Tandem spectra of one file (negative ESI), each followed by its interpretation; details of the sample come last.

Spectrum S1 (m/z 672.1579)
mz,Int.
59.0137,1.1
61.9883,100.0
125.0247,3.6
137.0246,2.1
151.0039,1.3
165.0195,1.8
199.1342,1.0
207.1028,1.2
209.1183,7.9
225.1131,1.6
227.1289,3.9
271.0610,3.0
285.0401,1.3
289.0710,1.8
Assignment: Ranked ion formulas (unconfirmed): C31H30NO16- (score 0.56, explains 100%). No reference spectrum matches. CE 27.5.

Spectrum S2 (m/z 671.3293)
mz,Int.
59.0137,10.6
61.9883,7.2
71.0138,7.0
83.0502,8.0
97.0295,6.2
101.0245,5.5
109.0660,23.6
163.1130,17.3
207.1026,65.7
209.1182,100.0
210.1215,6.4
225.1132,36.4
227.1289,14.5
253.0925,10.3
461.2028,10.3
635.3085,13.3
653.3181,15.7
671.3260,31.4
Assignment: Ion C33H51O14-, likely [M-H]- of C33H52O14; structure open. Estimated probability 0.81. CE 27.5.
Peaks: 59.0137 C2H3O2-; 71.0138 C3H3O2-; 83.0502 C5H7O-; 97.0295 C5H5O2-; 101.0245 C4H5O3-; 109.0660 C7H9O-; 163.1130 C11H15O-; 207.1026 C12H15O3-; 209.1182 C12H17O3-; 225.1132 C12H17O4-; 227.1289 C12H19O4-; 253.0925 C9H17O8-; 461.2028 C21H33O11-; 635.3085 C33H47O12- (2 H2O lost); 653.3181 C33H49O13- (H2O lost); 671.3260 C33H51O14- precursor

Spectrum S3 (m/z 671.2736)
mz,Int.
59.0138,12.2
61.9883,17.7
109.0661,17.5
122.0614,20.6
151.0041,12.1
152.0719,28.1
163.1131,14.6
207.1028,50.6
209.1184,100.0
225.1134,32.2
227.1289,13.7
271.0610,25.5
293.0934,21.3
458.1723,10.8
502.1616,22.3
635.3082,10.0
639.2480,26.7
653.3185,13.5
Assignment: Precursor loses CH4O to 639.2480. By mass alone: 163.1131 C11H15O-, 152.0719 C8H10NO2-, 122.0614 C7H8NO-, 109.0661 C7H9O-, 59.0138 C2H3O2-. Formula: undetermined. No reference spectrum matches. CE 27.5.

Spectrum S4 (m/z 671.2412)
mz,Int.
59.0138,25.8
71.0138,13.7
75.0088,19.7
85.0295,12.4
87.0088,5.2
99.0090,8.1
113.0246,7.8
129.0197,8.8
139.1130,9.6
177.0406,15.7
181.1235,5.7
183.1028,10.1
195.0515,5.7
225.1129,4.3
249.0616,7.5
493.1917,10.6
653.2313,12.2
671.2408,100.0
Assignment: Precursor loses H2O to 653.2313. Ranked ion formulas (unconfirmed): C27H43O19- (score 0.67, explains 100%); C28H39N4O15- (score 0.27, explains 100%). If C27H43O19-: fragment formulas: 653.2313 C27H41O18-, 493.1917 C21H33O13-, 249.0616 C9H13O8-, 225.1129 C12H17O4-, 195.0515 C6H11O7-, 183.1028 C10H15O3-, 181.1235 C11H17O2-, 177.0406 C6H9O6-, 139.1130 C9H15O-, 129.0197 C5H5O4-, 113.0246 C5H5O3-, 99.0090 C4H3O3-, 87.0088 C3H3O3-, 85.0295 C4H5O2-, 75.0088 C2H3O3-, 71.0138 C3H3O2-, 59.0138 C2H3O2-. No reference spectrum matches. CE 27.5.

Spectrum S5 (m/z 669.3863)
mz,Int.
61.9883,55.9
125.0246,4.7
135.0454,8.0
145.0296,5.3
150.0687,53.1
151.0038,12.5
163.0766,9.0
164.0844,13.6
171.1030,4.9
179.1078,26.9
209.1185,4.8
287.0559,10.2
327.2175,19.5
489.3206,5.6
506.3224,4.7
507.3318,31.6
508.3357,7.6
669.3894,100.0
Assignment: Composition C35H57O12-; not identified further. Estimated probability 0.98. CE 27.5.
Peaks: 125.0246 C6H5O3-; 135.0454 C8H7O2-; 145.0296 C9H5O2-; 150.0687 C9H10O2-•; 163.0766 C10H11O2-; 164.0844 C10H12O2-•; 171.1030 C9H15O3-; 179.1078 C11H15O2-; 209.1185 C12H17O3-; 287.0559 C15H11O6-; 327.2175 C18H31O5-; 489.3206 C29H45O6-; 507.3318 C29H47O7-; 669.3894 C35H57O12- precursor

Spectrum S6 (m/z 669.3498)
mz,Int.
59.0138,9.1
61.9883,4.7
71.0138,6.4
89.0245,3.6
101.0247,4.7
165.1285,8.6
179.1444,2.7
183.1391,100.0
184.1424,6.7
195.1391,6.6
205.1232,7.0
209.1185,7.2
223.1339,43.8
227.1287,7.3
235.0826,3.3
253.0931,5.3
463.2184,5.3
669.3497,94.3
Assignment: A weak lead: MGDG 25:5;O3, C34H54O13, [M-H]-. Estimated probability 0.51. CE 27.5.
Peaks: 59.0138 C2H3O2-; 71.0138 C3H3O2-; 101.0247 C4H5O3-; 165.1285 C11H17O-; 183.1391 C11H19O2-; 195.1391 C12H19O2-; 205.1232 C13H17O2-; 209.1185 C12H17O3-; 223.1339 C13H19O3-; 227.1287 C12H19O4-; 253.0931 C9H17O8-; 463.2184 C21H35O11-; 669.3497 C34H53O13- precursor

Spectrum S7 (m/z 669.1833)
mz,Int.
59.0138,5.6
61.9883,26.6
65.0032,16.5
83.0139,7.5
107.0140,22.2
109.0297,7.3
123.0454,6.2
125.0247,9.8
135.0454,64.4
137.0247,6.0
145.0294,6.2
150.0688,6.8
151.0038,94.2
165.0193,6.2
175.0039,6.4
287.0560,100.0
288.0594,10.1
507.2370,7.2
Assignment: By mass alone: 125.0247 C6H5O3-, 123.0454 C7H7O2-, 109.0297 C6H5O2-, 83.0139 C4H3O2-, 59.0138 C2H3O2-. Formula: undetermined. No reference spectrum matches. CE 27.5.

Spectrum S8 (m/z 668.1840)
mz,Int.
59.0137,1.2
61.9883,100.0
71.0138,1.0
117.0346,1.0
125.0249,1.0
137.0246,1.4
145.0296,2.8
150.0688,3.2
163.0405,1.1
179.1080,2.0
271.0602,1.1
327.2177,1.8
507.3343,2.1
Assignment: Ranked ion formulas (unconfirmed): C29H34NO17- (score 0.59, explains 90%). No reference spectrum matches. CE 27.5.

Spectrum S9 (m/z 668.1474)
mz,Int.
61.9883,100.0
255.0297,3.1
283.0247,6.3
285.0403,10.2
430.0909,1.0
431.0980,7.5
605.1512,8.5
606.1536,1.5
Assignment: Ranked ion formulas (unconfirmed): C28H30NO18- (score 0.74, explains 95%). If C28H30NO18-: assigned ions: 431.0980 C21H19O10-, 285.0403 C15H9O6-. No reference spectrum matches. CE 27.5.

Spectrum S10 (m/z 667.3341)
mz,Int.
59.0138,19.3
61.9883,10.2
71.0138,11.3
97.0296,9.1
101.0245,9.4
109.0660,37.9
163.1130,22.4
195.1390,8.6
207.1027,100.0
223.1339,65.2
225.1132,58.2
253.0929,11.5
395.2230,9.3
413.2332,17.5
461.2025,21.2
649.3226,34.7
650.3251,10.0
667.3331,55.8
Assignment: Ion formula probably C34H51O13-. Estimated probability 0.85. CE 27.5.
Peaks: 59.0138 C2H3O2-; 71.0138 C3H3O2-; 97.0296 C5H5O2-; 101.0245 C4H5O3-; 109.0660 C7H9O-; 163.1130 C11H15O-; 195.1390 C12H19O2-; 207.1027 C12H15O3-; 223.1339 C13H19O3-; 225.1132 C12H17O4-; 253.0929 C9H17O8-; 395.2230 C25H31O4-; 413.2332 C25H33O5-; 461.2025 C21H33O11-; 649.3226 C34H49O12- (H2O lost); 667.3331 C34H51O13- precursor

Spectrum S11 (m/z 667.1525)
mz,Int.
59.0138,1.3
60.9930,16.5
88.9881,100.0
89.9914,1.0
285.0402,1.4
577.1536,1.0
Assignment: Ranked ion formulas (unconfirmed): C29H31O18- (score 0.48, explains 89%). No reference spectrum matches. CE 27.5.

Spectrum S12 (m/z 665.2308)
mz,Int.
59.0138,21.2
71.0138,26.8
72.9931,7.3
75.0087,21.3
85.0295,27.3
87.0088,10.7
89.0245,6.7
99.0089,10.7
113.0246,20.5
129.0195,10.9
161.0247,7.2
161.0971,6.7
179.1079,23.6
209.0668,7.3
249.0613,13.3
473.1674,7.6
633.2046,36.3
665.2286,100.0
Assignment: Precursor loses CH4O to 633.2046. Ranked ion formulas (unconfirmed): C28H41O18- (score 0.81, explains 97%). Top candidate: [M-H]- of C28H42O18. If C28H41O18-: assigned ions: 633.2046 C27H37O17-, 473.1674 C21H29O12-, 249.0613 C9H13O8-, 209.0668 C7H13O7-, 179.1079 C11H15O2-, 161.0971 C11H13O-, 161.0247 C9H5O3-, 129.0195 C5H5O4-, 113.0246 C5H5O3-, 99.0089 C4H3O3-, 89.0245 C3H5O3-, 87.0088 C3H3O3-, 85.0295 C4H5O2-, 75.0087 C2H3O3-, 72.9931 C2HO3-, 71.0138 C3H3O2-, 59.0138 C2H3O2-. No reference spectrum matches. CE 27.5.

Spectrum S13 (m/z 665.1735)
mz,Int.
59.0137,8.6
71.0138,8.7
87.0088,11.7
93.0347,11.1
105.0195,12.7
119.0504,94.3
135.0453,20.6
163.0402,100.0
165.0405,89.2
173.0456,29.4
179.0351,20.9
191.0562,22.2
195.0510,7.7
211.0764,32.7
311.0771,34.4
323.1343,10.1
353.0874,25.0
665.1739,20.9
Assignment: Ranked ion formulas (unconfirmed): C30H33O17- (score 0.50, explains 100%). Top candidate: [M-H]- of C30H34O17. If C30H33O17-: fragments: 353.0874 C16H17O9-, 323.1343 C13H23O9-, 311.0771 C14H15O8-, 211.0764 C14H11O2-, 195.0510 C6H11O7-, 191.0562 C7H11O6-, 179.0351 C9H7O4-, 173.0456 C7H9O5-, 165.0405 C5H9O6-, 163.0402 C9H7O3-, 135.0453 C8H7O2-, 119.0504 C8H7O-, 105.0195 C3H5O4-, 93.0347 C6H5O-, 87.0088 C3H3O3-, 71.0138 C3H3O2-, 59.0137 C2H3O2-. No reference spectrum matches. CE 27.5.

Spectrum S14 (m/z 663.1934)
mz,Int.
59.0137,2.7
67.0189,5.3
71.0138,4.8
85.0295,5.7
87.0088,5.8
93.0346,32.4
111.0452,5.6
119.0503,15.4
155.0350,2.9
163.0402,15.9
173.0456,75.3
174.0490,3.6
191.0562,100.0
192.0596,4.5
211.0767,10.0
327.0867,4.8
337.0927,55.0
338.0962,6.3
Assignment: Ranked ion formulas (unconfirmed): C31H35O16- (score 0.83, explains 92%); C32H31N4O12- (score 0.17, explains 94%). Top candidate: [M-H]- of C31H36O16. If C31H35O16-: main product ions: 337.0927 C16H17O8-, 327.0867 C18H15O6-, 211.0767 C14H11O2-, 191.0562 C7H11O6-, 173.0456 C7H9O5-, 163.0402 C9H7O3-, 119.0503 C8H7O-, 111.0452 C6H7O2-, 93.0346 C6H5O-, 87.0088 C3H3O3-, 85.0295 C4H5O2-, 71.0138 C3H3O2-, 67.0189 C4H3O-. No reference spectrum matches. CE 27.5.

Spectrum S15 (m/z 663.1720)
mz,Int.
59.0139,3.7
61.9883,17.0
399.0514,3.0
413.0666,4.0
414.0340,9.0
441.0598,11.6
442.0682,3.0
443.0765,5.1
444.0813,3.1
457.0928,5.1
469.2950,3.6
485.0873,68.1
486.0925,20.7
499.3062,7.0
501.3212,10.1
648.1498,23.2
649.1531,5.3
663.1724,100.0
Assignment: Ion formula probably C34H31O14-. Estimated probability 0.83. CE 27.5.
Peaks: 59.0139 C2H3O2-; 413.0666 C24H13O7-; 443.0765 C25H15O8-; 457.0928 C26H17O8-; 485.0873 C27H17O9-; 648.1498 C33H28O14-•; 663.1724 C34H31O14- precursor

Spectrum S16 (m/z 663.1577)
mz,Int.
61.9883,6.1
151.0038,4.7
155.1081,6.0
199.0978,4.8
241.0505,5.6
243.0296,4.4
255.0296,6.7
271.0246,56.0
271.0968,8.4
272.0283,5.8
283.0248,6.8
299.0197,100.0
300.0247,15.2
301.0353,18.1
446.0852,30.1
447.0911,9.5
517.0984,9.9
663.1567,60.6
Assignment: Ion formula probably C30H31O17-. Estimated probability 0.58. CE 27.5.
Peaks: 155.1081 C9H15O2-; 199.0978 C10H15O4-; 241.0505 C14H9O4-; 243.0296 C13H7O5-; 271.0968 C16H15O4-; 301.0353 C15H9O7-; 446.0852 C21H18O11-•; 517.0984 C24H21O13-; 663.1567 C30H31O17- precursor

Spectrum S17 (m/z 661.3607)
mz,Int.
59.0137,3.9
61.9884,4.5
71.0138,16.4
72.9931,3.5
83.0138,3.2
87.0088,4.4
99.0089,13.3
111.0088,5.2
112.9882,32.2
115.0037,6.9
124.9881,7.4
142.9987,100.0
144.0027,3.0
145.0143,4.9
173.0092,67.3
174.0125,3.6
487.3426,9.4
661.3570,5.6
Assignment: By mass alone: 142.9987 C5H3O5-, 115.0037 C4H3O4-, 111.0088 C5H3O3-, 99.0089 C4H3O3-, 71.0138 C3H3O2-. Formula: undetermined. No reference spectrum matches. CE 27.5.

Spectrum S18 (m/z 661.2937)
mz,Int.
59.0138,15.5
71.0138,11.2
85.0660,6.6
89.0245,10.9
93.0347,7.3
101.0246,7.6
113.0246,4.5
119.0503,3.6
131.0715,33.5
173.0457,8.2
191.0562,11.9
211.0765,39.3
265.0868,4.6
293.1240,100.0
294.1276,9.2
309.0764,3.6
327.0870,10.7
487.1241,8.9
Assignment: By mass alone: 173.0457 C7H9O5-, 131.0715 C6H11O3-, 101.0246 C4H5O3-, 93.0347 C6H5O-, 89.0245 C3H5O3-, 85.0660 C5H9O-, 71.0138 C3H3O2-, 59.0138 C2H3O2-. Formula: undetermined. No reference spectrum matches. CE 27.5.

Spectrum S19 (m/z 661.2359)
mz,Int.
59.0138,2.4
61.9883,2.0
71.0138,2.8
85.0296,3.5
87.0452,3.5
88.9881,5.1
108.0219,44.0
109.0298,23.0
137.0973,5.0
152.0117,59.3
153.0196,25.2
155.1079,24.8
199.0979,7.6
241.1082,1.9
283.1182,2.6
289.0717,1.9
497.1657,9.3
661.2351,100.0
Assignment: By mass alone: 155.1079 C9H15O2-, 137.0973 C9H13O-, 109.0298 C6H5O2-, 87.0452 C4H7O2-, 85.0296 C4H5O2-. Ranked ion formulas (unconfirmed): C29H41O17- (score 0.47, explains 97%). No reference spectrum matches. CE 27.5.

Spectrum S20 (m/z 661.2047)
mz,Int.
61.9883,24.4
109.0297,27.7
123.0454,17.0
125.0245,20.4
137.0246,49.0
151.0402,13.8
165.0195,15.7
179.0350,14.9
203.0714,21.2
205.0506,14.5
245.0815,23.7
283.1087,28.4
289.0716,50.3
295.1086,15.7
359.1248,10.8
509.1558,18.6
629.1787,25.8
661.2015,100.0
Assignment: Precursor loses CH4O to 629.1787. By mass alone: 125.0245 C6H5O3-, 123.0454 C7H7O2-, 109.0297 C6H5O2-. Formula: undetermined. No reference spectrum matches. CE 27.5.

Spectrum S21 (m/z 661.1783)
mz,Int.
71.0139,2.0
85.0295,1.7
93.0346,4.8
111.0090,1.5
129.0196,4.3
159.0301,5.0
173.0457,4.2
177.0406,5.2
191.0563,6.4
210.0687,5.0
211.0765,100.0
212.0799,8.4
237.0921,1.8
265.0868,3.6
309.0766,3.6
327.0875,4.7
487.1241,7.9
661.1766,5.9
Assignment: Ranked ion formulas (unconfirmed): C31H33O16- (score 0.51, explains 94%). Top candidate: [M-H]- of C31H34O16. If C31H33O16-: assigned ions: 487.1241 C24H23O11-, 327.0875 C18H15O6-, 211.0765 C14H11O2-, 191.0563 C7H11O6-, 177.0406 C6H9O6-, 173.0457 C7H9O5-, 159.0301 C6H7O5-, 129.0196 C5H5O4-, 93.0346 C6H5O-. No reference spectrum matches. CE 27.5.

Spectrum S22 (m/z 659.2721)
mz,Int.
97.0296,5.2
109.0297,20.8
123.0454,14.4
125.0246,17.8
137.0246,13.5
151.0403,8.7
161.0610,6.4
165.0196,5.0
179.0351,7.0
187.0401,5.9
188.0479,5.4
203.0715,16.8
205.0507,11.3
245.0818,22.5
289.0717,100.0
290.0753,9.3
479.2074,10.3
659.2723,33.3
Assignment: By mass alone: 125.0246 C6H5O3-, 123.0454 C7H7O2-, 109.0297 C6H5O2-, 97.0296 C5H5O2-. Ranked ion formulas (unconfirmed): C34H43O13- (score 0.21, explains 96%). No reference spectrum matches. CE 27.5.

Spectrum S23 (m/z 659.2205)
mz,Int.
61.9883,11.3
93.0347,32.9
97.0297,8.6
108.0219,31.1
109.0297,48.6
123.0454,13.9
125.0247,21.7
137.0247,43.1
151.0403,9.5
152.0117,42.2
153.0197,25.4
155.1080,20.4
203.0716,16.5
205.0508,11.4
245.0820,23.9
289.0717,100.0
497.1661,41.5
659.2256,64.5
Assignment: By mass alone: 155.1080 C9H15O2-, 125.0247 C6H5O3-, 123.0454 C7H7O2-, 109.0297 C6H5O2-, 97.0297 C5H5O2-, 93.0347 C6H5O-. Often a marker: 93.0347 (phenolate); isomers are possible. Ranked ion formulas (unconfirmed): C29H39O17- (score 0.37, explains 96%). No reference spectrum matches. CE 27.5.

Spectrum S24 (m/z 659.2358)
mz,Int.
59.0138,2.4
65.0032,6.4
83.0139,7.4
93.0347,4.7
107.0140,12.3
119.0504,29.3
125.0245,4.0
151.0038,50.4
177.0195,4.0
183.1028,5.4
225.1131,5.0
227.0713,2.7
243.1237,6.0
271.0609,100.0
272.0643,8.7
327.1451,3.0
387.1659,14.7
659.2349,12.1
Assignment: By mass alone: 83.0139 C4H3O2-. Ranked ion formulas (unconfirmed): C33H39O14- (score 0.21, explains 100%). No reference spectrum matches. CE 27.5.

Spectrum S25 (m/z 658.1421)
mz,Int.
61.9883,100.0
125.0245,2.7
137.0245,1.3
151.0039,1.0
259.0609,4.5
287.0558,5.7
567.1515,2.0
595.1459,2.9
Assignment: Ranked ion formulas (unconfirmed): C30H28NO16- (score 0.57, explains 100%). If C30H28NO16-: assigned ions: 287.0558 C15H11O6-, 259.0609 C14H11O5-. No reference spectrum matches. CE 27.5.
